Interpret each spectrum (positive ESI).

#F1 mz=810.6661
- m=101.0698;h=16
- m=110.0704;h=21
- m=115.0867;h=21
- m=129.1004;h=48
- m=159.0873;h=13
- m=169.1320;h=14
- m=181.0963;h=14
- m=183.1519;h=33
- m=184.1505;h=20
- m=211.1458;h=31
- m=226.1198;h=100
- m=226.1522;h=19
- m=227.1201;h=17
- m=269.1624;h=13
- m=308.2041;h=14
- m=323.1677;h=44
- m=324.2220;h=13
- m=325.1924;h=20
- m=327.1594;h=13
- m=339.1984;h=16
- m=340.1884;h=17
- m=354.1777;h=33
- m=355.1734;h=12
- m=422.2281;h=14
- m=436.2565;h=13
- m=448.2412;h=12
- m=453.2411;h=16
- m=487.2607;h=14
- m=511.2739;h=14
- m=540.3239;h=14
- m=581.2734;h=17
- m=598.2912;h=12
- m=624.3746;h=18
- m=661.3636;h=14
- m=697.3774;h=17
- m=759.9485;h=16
By mass alone: 115.0867 C5H11N2O+, 110.0704 C5H8N3+. Possible markers: 110.0704 (histidine immonium). Formula: undetermined. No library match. Observed at 4.9 min.

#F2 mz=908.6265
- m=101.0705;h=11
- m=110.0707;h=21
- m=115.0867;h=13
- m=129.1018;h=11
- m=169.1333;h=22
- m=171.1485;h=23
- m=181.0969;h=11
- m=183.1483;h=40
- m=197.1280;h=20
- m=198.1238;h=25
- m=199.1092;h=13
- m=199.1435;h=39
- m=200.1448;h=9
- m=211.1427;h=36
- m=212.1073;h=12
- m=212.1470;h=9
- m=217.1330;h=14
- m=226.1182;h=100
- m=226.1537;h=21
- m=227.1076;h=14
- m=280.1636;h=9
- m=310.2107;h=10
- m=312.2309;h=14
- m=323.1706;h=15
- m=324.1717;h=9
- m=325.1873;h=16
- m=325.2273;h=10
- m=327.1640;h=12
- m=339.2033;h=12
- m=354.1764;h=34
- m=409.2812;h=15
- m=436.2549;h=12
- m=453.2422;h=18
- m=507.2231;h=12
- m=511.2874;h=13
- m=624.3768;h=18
By mass alone: 169.1333 C9H17N2O+, 115.0867 C5H11N2O+, 110.0707 C5H8N3+, 101.0705 C4H9N2O+. Possible markers: 110.0707 (histidine immonium). Formula: undetermined. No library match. Observed at 4.9 min.

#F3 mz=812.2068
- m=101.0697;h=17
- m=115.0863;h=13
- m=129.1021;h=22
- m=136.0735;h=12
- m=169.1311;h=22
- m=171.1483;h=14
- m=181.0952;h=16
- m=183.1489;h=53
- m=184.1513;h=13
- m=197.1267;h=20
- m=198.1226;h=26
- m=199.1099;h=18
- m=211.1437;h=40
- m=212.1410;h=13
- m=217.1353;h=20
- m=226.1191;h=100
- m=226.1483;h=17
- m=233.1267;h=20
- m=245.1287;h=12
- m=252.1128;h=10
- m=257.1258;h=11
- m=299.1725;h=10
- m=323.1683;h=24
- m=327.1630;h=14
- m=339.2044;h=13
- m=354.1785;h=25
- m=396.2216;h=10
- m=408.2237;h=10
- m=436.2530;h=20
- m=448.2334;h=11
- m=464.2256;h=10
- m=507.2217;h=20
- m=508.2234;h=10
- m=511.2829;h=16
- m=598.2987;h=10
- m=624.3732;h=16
By mass alone: 129.1021 C6H13N2O+, 115.0863 C5H11N2O+. Formula: undetermined. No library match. Observed at 5.0 min.

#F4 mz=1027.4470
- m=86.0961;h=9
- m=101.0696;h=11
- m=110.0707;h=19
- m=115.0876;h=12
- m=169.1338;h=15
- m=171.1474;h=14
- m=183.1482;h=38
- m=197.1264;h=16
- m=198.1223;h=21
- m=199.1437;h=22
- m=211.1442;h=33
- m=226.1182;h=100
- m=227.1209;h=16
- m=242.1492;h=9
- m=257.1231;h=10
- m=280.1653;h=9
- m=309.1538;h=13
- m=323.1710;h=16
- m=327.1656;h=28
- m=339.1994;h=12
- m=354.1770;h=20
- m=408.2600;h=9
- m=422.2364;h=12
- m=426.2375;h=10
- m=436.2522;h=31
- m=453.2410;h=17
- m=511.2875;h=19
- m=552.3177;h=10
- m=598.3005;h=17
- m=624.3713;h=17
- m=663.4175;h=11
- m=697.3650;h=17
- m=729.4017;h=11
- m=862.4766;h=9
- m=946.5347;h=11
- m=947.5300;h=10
By mass alone: 169.1338 C9H17N2O+, 110.0707 C5H8N3+, 86.0961 C5H12N+. Possible markers: 110.0707 (histidine immonium). Formula: undetermined. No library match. Observed at 5.0 min.

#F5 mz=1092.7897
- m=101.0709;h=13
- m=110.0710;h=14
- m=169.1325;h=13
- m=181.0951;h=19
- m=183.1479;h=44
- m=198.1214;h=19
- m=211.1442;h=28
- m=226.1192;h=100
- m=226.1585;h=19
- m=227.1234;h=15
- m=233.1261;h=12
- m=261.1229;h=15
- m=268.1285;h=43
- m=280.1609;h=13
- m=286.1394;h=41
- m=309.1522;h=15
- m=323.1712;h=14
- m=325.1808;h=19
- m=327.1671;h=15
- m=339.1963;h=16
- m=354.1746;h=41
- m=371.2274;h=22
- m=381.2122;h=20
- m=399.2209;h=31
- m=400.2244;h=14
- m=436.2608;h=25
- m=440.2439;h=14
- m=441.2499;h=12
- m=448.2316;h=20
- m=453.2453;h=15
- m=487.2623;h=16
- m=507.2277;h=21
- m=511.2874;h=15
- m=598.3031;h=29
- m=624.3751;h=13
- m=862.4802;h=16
By mass alone: 110.0710 C5H8N3+, 101.0709 C4H9N2O+. Formula: undetermined. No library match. Observed at 5.2 min.

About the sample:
Sample origin: Homo sapiens
Acquired on: maXis
Study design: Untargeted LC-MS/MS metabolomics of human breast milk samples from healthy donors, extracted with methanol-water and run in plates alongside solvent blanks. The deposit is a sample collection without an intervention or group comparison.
Extract: methanol-water (4:1)
Clinical group: healthy
Method: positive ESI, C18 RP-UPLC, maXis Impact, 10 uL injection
Material: breast milk
MassIVE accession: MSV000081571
